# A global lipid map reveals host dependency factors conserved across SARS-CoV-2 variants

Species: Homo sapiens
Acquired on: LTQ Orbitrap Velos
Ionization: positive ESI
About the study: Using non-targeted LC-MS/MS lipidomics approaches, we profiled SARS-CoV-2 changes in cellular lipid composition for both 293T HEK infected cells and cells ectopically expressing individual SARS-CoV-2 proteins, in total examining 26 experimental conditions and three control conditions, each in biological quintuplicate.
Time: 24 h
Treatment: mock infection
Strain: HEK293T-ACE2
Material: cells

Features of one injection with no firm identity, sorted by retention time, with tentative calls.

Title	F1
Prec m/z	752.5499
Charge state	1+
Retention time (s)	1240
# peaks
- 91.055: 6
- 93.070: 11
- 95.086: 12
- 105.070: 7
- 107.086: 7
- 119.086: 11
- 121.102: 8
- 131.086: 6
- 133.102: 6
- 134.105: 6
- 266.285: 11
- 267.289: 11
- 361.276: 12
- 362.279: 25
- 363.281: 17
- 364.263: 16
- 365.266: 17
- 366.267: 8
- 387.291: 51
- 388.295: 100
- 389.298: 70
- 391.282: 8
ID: By mass alone: 133.102 C10H13+, 131.086 C10H11+, 121.102 C9H13+, 119.086 C9H11+, 107.086 C8H11+, 105.070 C8H9+, 95.086 C7H11+, 93.070 C7H9+, 91.055 C7H7+.

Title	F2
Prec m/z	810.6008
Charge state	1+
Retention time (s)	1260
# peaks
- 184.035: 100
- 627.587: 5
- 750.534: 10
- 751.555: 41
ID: Tentative composition C46H85NO8P+. This scan alone may not settle the call.

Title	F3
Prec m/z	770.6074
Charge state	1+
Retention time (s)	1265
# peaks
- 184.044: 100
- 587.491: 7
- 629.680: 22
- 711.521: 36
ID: Tentative composition C44H85NO7P+. Class: Glycerophospholipids. Estimated probability 0.74.

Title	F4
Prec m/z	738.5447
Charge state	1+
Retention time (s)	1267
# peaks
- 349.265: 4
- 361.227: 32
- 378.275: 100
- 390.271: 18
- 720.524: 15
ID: Tentative composition C42H77NO7P+.

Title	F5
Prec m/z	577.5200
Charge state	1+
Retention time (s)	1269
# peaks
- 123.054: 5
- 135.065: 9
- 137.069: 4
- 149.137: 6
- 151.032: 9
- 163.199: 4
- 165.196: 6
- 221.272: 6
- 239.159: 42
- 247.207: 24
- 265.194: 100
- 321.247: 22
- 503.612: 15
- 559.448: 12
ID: Tentative composition C37H69O4+. This scan alone may not settle the call.

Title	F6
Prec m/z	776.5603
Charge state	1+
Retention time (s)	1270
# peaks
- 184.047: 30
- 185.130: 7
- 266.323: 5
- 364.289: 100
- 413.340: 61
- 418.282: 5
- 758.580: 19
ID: Tentative composition C45H79NO7P+. This scan alone may not settle the call.

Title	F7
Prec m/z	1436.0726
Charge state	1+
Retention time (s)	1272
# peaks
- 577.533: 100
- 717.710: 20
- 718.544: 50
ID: Tentative composition C78H153N2O16P2+. This ion alone may not settle the call. Much of the strong signal is not assigned to this ion.

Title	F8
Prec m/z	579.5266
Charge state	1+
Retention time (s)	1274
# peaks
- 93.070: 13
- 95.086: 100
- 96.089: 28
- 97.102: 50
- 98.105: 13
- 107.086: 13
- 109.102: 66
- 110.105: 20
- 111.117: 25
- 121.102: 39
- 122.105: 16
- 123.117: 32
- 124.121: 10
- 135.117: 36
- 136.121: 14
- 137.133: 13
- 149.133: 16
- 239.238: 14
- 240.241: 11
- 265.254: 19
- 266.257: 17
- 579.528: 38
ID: Tentative composition C37H69O4+.

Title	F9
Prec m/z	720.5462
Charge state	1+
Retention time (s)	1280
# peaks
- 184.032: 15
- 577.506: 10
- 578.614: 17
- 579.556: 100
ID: Tentative composition C39H77NO8P+. The selected precursor is its M+2 isotope peak.

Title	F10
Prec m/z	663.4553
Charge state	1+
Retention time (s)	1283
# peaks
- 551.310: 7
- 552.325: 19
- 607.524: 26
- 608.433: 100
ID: Ion formula C42H64O4P+; adduct and structure open. This scan alone may not settle the call.

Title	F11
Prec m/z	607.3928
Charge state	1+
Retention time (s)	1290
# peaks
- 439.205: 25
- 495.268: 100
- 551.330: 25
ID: Likely formula C38H55O4P ([M+H]+, ion C38H56O4P+). Class: Organic phosphoric acids and derivatives. Estimated probability 0.88.
Peak formulas, by exact mass: 551.330 C34H48O4P+ (loss of C4H8); 495.268 C30H40O4P+ (loss of C8H16); 439.205 C26H32O4P+ (loss of C12H24)
Chance of each structure for C38H55O4P [M+H]+: 16% CC(C)(C)c1ccc(OP(=O)(Oc2ccc(C(C)(C)C)cc2C(C)(C)C)Oc2ccc(C(C)(C)C)cc2C(C)(C)C)cc1 (in silico); 4% (2-tert-butylphenyl) bis(2,4-ditert-butylphenyl) phosphate, CC(C)(C)c1ccc(OP(=O)(Oc2ccccc2C(C)(C)C)Oc2ccc(C(C)(C)C)cc2C(C)(C)C)c(C(C)(C)C)c1; 80% none of these

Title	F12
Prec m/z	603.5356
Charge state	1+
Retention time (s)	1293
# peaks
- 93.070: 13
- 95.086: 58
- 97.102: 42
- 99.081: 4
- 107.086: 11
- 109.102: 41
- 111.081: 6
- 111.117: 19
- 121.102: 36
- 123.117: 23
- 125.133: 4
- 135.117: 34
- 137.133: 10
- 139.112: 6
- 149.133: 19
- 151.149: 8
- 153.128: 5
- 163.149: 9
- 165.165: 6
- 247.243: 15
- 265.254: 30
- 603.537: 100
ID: Likely formula C39H72O5 ([M+H-H2O]+, ion C39H71O4+). Class: Glycerolipids. Estimated probability 0.89.
Peak formulas, by exact mass: 603.537 precursor; 265.254 C18H33O+; 247.243 C18H31+; 165.165 C12H21+; 163.149 C12H19+; 153.128 C10H17O+; 151.149 C11H19+; 149.133 C11H17+; 139.112 C9H15O+; 137.133 C10H17+; 135.117 C10H15+; 125.133 C9H17+; 123.117 C9H15+; 121.102 C9H13+; 111.117 C8H15+; 111.081 C7H11O+; 109.102 C8H13+; 107.086 C8H11+; 99.081 C6H11O+; 97.102 C7H13+; 95.086 C7H11+; 93.070 C7H9+

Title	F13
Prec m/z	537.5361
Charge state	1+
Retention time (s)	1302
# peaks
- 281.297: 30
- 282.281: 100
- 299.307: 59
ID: [M+H]+ of C34H68N2O2; probably N-[2-(hexadecanoylamino)ethyl]hexadecanamide, CCCCCCCCCCCCCCCC(=O)NCCNC(=O)CCCCCCCCCCCCCCC or a near isomer. Class: Fatty Acyls. Estimated probability 0.73.
Peak formulas, by exact mass: 299.307 C18H39N2O+; 282.281 C18H36NO+; 281.297 C18H37N2+
Chance of each structure for C34H68N2O2 [M+H]+: 73% N-[2-(hexadecanoylamino)ethyl]hexadecanamide, CCCCCCCCCCCCCCCC(=O)NCCNC(=O)CCCCCCCCCCCCCCC; 4% 2-hexyl-N-[2-(2-hexyldecanoylamino)ethyl]decanamide, CCCCCCCCC(CCCCCC)C(=O)NCCNC(=O)C(CCCCCC)CCCCCCCC; 23% none of these

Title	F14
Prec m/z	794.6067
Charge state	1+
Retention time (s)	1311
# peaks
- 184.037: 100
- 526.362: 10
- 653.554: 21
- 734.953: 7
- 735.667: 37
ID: A weak lead: PC O-36:2, C44H86NO7P, [M+Na]+. This scan alone may not settle the call. Estimated probability 0.61.

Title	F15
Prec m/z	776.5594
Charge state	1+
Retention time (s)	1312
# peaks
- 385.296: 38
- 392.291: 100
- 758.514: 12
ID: Tentative composition C45H79NO7P+. This scan alone may not settle the call.

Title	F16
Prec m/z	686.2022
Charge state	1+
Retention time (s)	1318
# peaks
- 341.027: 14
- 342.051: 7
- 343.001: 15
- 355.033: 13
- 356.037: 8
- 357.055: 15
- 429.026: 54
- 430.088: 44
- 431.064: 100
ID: Reads as siloxane background ion. This scan alone may not settle the call. Estimated probability 0.93.

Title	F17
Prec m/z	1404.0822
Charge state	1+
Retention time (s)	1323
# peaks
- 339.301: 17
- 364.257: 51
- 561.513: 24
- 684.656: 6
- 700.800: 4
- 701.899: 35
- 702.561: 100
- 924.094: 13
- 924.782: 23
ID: Tentative composition C78H153N2O14P2+. This ion alone may not settle the call. Much of the strong signal is not assigned to this ion.

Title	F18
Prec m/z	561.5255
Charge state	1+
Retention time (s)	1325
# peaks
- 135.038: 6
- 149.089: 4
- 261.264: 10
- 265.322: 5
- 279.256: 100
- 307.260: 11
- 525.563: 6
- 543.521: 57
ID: Tentative composition C37H69O3+. This scan alone may not settle the call. Much of the strong signal is not assigned to this ion.

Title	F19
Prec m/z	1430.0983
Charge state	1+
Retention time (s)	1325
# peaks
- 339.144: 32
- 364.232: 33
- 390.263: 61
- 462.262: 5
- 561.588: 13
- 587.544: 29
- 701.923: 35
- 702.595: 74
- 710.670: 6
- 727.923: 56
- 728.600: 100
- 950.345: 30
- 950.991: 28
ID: Ion formula C78H156N2NaO14P2+; adduct and structure open. This ion alone may not settle the call. Much of the strong signal is not assigned to this ion.

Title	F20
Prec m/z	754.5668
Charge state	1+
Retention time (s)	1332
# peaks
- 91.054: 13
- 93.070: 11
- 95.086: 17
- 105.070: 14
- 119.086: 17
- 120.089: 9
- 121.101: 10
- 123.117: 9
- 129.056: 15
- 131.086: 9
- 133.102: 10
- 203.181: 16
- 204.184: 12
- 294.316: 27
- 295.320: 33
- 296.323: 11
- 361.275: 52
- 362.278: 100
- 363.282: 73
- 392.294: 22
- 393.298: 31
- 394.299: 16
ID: By mass alone: 133.102 C10H13+, 131.086 C10H11+, 129.056 C6H9O3+, 123.117 C9H15+, 121.101 C9H13+, 119.086 C9H11+, 105.070 C8H9+, 95.086 C7H11+, 93.070 C7H9+, 91.054 C7H7+.

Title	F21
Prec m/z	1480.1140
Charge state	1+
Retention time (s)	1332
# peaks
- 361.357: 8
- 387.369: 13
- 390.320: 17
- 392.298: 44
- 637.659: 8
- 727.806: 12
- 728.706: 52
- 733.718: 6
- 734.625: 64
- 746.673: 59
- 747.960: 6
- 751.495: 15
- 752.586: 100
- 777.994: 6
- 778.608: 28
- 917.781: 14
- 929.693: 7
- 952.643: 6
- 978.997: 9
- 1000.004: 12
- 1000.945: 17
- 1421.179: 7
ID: Tentative composition C84H157N2O14P2+. This ion alone may not settle the call. Much of the strong signal is not assigned to this ion.

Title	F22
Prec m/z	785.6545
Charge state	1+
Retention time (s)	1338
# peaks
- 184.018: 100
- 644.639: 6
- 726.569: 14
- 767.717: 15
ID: Tentative composition C45H90N2O6P+. This scan alone may not settle the call.
